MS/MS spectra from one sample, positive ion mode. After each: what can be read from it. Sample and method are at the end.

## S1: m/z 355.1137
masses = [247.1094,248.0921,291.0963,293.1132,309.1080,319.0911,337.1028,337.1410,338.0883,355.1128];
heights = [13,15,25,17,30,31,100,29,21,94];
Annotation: Likely formula C15H18N2O8 ([M+H]+, ion C15H19N2O8+). Estimated probability 0.88. tR 1.1 min.
Assigned peaks: 355.1128 = C15H19N2O8+ (precursor); 337.1028 = C15H17N2O7+ (loss of H2O); 309.1080 = C14H17N2O6+ (loss of CH2O2); 293.1132 = C14H17N2O5+ (loss of CH2O3); 248.0921 = C13H14NO4+ (loss of C2H5NO4)

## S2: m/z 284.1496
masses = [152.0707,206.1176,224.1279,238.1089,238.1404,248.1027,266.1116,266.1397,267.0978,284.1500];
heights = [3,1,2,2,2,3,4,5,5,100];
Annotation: Ion formula probably C14H22NO5+. This ion alone may not settle the call. Estimated probability 0.86. tR 1.0 min.
Assigned peaks: 284.1500 = C14H22NO5+ (precursor); 266.1397 = C14H20NO4+ (loss of H2O); 224.1279 = C12H18NO3+ (loss of C2H4O2); 206.1176 = C12H16NO2+ (loss of C2H6O3); 152.0707 = C8H10NO2+ (loss of C6H12O3)

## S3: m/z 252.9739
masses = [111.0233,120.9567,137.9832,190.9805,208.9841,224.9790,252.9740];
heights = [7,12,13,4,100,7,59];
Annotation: Reads as inorganic or metal-containing ion. Estimated probability 0.80. tR 0.8 min.

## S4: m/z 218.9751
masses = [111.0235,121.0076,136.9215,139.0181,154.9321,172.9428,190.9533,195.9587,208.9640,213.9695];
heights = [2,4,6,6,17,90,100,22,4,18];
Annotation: Reads as inorganic or metal-containing ion. Estimated probability 0.80. tR 0.8 min.

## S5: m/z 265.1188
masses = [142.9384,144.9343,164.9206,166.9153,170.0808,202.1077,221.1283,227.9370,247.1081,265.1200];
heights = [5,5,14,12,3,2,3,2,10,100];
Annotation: Losses from the precursor: H2O to 247.1081, CO2 to 221.1283. By mass alone: 170.0808 C8H12NO3+. tR 0.8 min.

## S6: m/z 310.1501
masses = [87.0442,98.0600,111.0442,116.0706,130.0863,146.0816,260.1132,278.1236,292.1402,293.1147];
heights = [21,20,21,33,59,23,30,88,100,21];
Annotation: Likely formula C12H23NO8 ([M+H]+, ion C12H24NO8+). Estimated probability 0.94. tR 0.9 min.
Assigned peaks: 278.1236 = C11H20NO7+ (loss of CH4O); 260.1132 = C11H18NO6+ (loss of CH6O2); 146.0816 = C6H12NO3+ (loss of C6H12O5); 130.0863 = C6H12NO2+ (loss of C6H12O6); 116.0706 = C5H10NO2+ (loss of C7H14O6); 111.0442 = C6H7O2+ (loss of C6H17NO6); 98.0600 = C5H8NO+; 87.0442 = C4H7O2+

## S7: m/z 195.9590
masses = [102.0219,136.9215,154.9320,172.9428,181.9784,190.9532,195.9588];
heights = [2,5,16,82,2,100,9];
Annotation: Reads as inorganic or metal-containing ion. Estimated probability 0.80. tR 0.8 min.

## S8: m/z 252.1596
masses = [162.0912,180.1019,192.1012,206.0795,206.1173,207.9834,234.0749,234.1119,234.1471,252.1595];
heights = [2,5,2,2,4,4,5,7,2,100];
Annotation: Ion formula probably C14H22NO3+. A better scan would help confirm this. tR 1.0 min.

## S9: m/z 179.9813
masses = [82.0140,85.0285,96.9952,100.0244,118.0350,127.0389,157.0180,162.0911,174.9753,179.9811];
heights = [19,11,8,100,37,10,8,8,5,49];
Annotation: Losses from the precursor: SO3 to 100.0244. tR 0.8 min.

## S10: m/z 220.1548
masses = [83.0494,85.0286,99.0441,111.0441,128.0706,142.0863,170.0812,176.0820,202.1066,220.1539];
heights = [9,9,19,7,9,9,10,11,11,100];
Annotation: Likely formula C10H21NO4 ([M+H]+, ion C10H22NO4+). Estimated probability 0.78. tR 0.9 min.
Assigned peaks: 220.1539 = C10H22NO4+ (precursor); 142.0863 = C7H12NO2+ (loss of C3H10O2); 111.0441 = C6H7O2+ (loss of C4H15NO2); 99.0441 = C5H7O2+ (loss of C5H15NO2); 85.0286 = C4H5O2+ (loss of C6H17NO2); 83.0494 = C5H7O+ (loss of C5H15NO3)

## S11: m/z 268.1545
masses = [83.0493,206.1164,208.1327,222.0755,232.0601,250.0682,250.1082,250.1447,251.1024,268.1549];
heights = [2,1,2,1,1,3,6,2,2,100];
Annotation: Ion formula probably C14H22NO4+. A better scan would help confirm this. tR 1.1 min.

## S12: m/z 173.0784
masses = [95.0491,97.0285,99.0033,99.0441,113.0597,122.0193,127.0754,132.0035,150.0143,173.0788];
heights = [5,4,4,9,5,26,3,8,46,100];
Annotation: Ion formula probably C6H14NaO4+. tR 1.1 min.

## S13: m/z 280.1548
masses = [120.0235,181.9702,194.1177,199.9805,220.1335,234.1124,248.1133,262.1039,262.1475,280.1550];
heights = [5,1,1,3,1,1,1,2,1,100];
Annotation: Ion formula probably C15H22NO4+. A better scan would help confirm this. tR 0.8 min.

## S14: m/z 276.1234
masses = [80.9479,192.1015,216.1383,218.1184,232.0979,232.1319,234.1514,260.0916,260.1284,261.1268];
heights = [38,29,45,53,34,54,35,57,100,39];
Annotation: Probably not a sample metabolite as such: calcium adduct ion, CaC9H22N3O4+. Estimated probability 0.64. tR 0.7 min.

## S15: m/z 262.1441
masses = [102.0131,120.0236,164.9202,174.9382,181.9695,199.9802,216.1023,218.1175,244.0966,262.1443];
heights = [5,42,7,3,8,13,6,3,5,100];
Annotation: Ion formula C15H20NO3+; adduct and structure open. A better scan would help confirm this. tR 0.8 min.

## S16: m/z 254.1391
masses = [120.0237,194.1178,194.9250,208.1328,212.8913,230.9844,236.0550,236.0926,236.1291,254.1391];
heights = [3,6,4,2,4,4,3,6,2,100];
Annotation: Ion formula probably C13H20NO4+. This ion alone may not settle the call. tR 0.8 min.

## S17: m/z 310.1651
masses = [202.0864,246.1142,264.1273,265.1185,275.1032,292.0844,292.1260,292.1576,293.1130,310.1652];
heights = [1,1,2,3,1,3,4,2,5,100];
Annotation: Ion formula probably C16H24NO5+. tR 1.2 min.

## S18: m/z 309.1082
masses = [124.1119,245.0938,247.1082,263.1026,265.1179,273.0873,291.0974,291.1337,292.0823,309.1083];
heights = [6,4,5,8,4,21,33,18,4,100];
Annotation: Likely formula C14H16N2O6 ([M+H]+, ion C14H17N2O6+). Estimated probability 0.88. tR 1.2 min.
Assigned peaks: 309.1083 = C14H17N2O6+ (precursor); 292.0823 = C14H14NO6+ (loss of NH3); 291.0974 = C14H15N2O5+ (loss of H2O); 273.0873 = C14H13N2O4+ (loss of 2 H2O); 265.1179 = C13H17N2O4+ (loss of CO2); 263.1026 = C13H15N2O4+ (loss of CH2O2); 247.1082 = C13H15N2O3+ (loss of CH2O3); 124.1119 = C8H14N+ (loss of C6H3NO6)

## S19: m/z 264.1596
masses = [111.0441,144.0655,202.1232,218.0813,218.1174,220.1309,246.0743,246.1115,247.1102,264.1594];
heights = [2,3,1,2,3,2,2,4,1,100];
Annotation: Ion formula C15H22NO3+; adduct and structure open. Estimated probability 0.98. tR 1.2 min.
Assigned peaks: 264.1594 = C15H22NO3+ (precursor); 218.1174 = C13H16NO2+ (loss of C2H6O); 202.1232 = C13H16NO+ (loss of C2H6O2); 144.0655 = C6H10NO3+ (loss of C9H12); 111.0441 = C6H7O2+ (loss of C9H15NO)

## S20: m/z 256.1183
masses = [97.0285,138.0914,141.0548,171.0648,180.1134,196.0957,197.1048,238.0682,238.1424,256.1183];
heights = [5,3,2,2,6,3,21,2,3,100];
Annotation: Likely formula C12H17NO5 ([M+H]+, ion C12H18NO5+). Estimated probability 0.85. tR 0.9 min.
Assigned peaks: 256.1183 = C12H18NO5+ (precursor); 197.1048 = C10H15NO3+•; 171.0648 = C8H11O4+ (loss of C4H7NO); 141.0548 = C7H9O3+ (loss of C5H9NO2); 138.0914 = C8H12NO+ (loss of C4H6O4); 97.0285 = C5H5O2+ (loss of C7H13NO3)

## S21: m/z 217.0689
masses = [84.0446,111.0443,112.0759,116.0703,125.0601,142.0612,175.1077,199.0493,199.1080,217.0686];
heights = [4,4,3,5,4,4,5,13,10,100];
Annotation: By mass alone: 142.0612 C5H8N3O2+, 112.0759 C6H10NO+, 84.0446 C4H6NO+. Commonly read as 84.0446 (glutamate or glutamine fragment), though other structures fit. tR 0.9 min.

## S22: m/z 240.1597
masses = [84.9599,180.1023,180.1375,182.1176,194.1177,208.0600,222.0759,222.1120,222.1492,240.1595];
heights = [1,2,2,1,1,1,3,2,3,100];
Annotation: Likely formula C13H21NO3 ([M+H]+, ion C13H22NO3+). Estimated probability 0.72. tR 0.8 min.
Assigned peaks: 240.1595 = C13H22NO3+ (precursor); 222.1492 = C13H20NO2+ (loss of H2O); 194.1177 = C11H16NO2+ (loss of C2H6O); 182.1176 = C10H16NO2+ (loss of C3H6O); 180.1375 = C11H18NO+ (loss of C2H4O2); 180.1023 = C10H14NO2+ (loss of C3H8O)
Possible structures for C13H21NO3 [M+H]+ (probability): isoetharine, CCC(NC(C)C)C(O)c1ccc(O)c(O)c1 20%; 2-(hept-6-ynoylamino)-4-methylpentanoic acid, C#CCCCCC(=O)NC(CC(C)C)C(=O)O 3%; none of these 77%

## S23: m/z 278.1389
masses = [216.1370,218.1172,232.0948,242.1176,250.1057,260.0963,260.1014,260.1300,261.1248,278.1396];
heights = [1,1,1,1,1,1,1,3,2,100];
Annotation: Ion formula probably C15H20NO4+. Estimated probability 0.82. tR 1.2 min.
Assigned peaks: 278.1396 = C15H20NO4+ (precursor); 242.1176 = C15H16NO2+ (loss of 2 H2O); 218.1172 = C13H16NO2+ (loss of C2H4O2)

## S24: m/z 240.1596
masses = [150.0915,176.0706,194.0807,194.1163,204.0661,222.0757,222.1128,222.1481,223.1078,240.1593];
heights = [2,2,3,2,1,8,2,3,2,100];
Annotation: Ion formula probably C13H22NO3+. A better scan would help confirm this. tR 1.1 min.

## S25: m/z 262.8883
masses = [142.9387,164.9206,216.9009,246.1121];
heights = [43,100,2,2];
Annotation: Reads as inorganic or metal-containing ion. Estimated probability 0.80. tR 0.8 min.

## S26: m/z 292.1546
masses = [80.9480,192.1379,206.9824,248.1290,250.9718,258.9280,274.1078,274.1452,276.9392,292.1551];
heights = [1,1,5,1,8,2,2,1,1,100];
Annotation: Ion formula probably C16H22NO4+. A better scan would help confirm this. tR 0.8 min.

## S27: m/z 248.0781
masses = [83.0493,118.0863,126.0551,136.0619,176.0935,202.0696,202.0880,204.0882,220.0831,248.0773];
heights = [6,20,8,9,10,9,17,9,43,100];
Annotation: Tentatively 2-(7H-purin-6-ylamino)pentanedioic acid, O=C(O)CCC(Nc1ncnc2nc[nH]c12)C(=O)O (C10H11N5O4, [M+H-H2O]+). Estimated probability 0.51. tR 0.9 min.
Assigned peaks: 248.0773 = C10H10N5O3+ (precursor); 220.0831 = C9H10N5O2+ (loss of CO); 204.0882 = C9H10N5O+ (loss of CO2); 176.0935 = C8H10N5+ (loss of C2O3); 136.0619 = C5H6N5+ (loss of C5H4O3); 126.0551 = C6H8NO2+ (loss of C4H2N4O); 83.0493 = C5H7O+ (loss of C5H3N5O2)
Possible structures for C10H11N5O4 [M+H-H2O]+ (probability): 2-(7H-purin-6-ylamino)pentanedioic acid, O=C(O)CCC(Nc1ncnc2nc[nH]c12)C(=O)O 51%; none of these 49%

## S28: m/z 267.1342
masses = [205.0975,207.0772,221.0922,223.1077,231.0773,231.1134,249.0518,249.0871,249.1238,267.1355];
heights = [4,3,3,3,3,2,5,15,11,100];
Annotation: Ion formula probably C13H19N2O4+. Estimated probability 0.80. tR 1.1 min.
Assigned peaks: 267.1355 = C13H19N2O4+ (precursor); 249.1238 = C13H17N2O3+ (loss of H2O); 231.1134 = C13H15N2O2+ (loss of 2 H2O); 223.1077 = C11H15N2O3+ (loss of C2H4O); 221.0922 = C11H13N2O3+ (loss of C2H6O); 207.0772 = C10H11N2O3+ (loss of C3H8O); 205.0975 = C11H13N2O2+ (loss of C2H6O2)

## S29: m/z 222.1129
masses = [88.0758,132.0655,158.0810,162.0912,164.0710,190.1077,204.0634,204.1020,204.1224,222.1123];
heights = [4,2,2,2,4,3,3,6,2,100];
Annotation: Ion formula probably C12H16NO3+. Estimated probability 0.63. tR 0.9 min.
Assigned peaks: 222.1123 = C12H16NO3+ (precursor); 204.1020 = C12H14NO2+ (loss of H2O); 164.0710 = C9H10NO2+ (loss of C3H6O); 162.0912 = C10H12NO+ (loss of C2H4O2); 158.0810 = C7H12NO3+ (loss of C5H4); 132.0655 = C5H10NO3+ (loss of C7H6); 88.0758 = C4H10NO+ (loss of C8H6O2)

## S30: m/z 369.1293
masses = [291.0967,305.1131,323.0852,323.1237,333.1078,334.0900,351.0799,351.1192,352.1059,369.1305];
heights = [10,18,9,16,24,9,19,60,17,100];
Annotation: Losses from the precursor: H2O to 351.1192, 2 H2O to 333.1078, CH2O2 to 323.1237, CH2O2 + H2O to 305.1131. tR 1.1 min.

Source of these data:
Source given for the study: environmental samples
Instrument: Q Exactive
Preparation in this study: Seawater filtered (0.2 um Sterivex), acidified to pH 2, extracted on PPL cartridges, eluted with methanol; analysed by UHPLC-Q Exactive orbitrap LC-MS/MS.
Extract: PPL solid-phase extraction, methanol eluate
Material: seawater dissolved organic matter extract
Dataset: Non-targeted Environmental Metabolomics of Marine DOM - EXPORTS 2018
